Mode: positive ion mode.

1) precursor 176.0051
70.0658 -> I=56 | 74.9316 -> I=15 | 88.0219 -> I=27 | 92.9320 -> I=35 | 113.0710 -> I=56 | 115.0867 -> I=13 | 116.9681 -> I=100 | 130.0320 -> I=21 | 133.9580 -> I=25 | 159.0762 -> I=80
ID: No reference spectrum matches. Formula: undetermined. Mass differences fit C3H6 to 133.9580. tR 1.5 min.

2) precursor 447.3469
58.0659 -> I=40 | 71.0861 -> I=12 C5H11+ | 85.1018 -> I=12 C6H13+ | 89.0602 -> I=13 | 140.1435 -> I=19 | 149.0232 -> I=100 C8H5O3+ | 167.0341 -> I=16 C8H7O4+ | 300.2777 -> I=29 | 300.7788 -> I=23 | 301.2804 -> I=10
ID: Likely formula C28H46O4 ([M+H]+, ion C28H47O4+). Likely class: Benzene and substituted derivatives. tR 1.7 min.
Structure candidates for C28H46O4 [M+H]+, most likely first: C=CC(C)(C)OC(=O)CC(C)C1CCC2C3CCC4CC(O)CCC4(C)C3CC(O)C12C 0.10; bis(2-propylheptyl) benzene-1,2-dicarboxylate, CCCCCC(CCC)COC(=O)c1ccccc1C(=O)OCC(CCC)CCCCC 0.04; none of these 0.86

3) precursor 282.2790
61.0404 -> I=100 | 69.0705 -> I=33 C5H9+ | 81.0703 -> I=17 C6H9+ | 83.0862 -> I=39 C6H11+ | 95.0858 -> I=10 C7H11+ | 97.1014 -> I=29 C7H13+ | 144.0656 -> I=17 | 247.2419 -> I=15 C18H31+ (H2O + NH3 lost) | 265.2519 -> I=19 | 282.2790 -> I=89 C18H36NO+ (precursor)
ID: Composition C18H36NO+; not identified further. tR 1.5 min.

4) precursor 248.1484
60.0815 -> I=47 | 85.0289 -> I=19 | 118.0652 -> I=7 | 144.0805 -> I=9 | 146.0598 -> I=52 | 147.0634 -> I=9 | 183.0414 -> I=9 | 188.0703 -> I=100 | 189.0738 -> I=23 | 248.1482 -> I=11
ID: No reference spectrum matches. Formula: undetermined. Small ions: 118.0652 C8H8N+, 85.0289 C4H5O2+. Often a marker: 85.0289 (the acylcarnitine marker); isomers are possible. tR 1.6 min.

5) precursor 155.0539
58.0659 -> I=100 | 83.0220 -> I=5 | 83.0497 -> I=11 | 95.0221 -> I=8 C2H4N2NaO+ (CH4N2O lost) | 95.0607 -> I=10 | 99.0919 -> I=6 | 110.0714 -> I=6 | 114.0664 -> I=53 | 138.0274 -> I=5 C3H5N3NaO2+ (NH3 lost) | 155.0537 -> I=83 C3H8N4NaO2+ (precursor)
ID: Tentative composition C3H8N4NaO2+. The call may need more than this one scan. tR 1.7 min.
Structure candidates for C3H8N4O2 [M+Na]+, most likely first: methylenediurea, NC(=O)NCNC(N)=O 0.54; none of these 0.46

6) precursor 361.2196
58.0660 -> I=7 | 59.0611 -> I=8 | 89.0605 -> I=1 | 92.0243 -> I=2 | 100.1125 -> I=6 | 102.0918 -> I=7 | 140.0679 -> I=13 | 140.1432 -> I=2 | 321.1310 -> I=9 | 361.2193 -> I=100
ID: Tentative composition C16H34NaO7+. Another ion of the same compound would help confirm this. tR 1.7 min.

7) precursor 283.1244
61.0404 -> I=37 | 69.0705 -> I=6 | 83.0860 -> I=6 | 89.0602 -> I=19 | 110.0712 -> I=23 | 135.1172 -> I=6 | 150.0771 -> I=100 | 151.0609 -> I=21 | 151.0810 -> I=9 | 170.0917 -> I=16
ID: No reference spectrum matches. Formula: undetermined. Small ions: 83.0860 C6H11+, 69.0705 C5H9+. tR 1.6 min.

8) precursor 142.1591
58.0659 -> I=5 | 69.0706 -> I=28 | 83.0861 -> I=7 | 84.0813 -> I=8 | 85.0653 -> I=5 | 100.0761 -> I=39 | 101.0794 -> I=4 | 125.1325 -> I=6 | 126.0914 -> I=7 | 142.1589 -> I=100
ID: Composition C9H20N+; not identified further. tR 1.8 min.

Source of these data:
Species: Homo sapiens
MS platform: Q-Exactive MS
Study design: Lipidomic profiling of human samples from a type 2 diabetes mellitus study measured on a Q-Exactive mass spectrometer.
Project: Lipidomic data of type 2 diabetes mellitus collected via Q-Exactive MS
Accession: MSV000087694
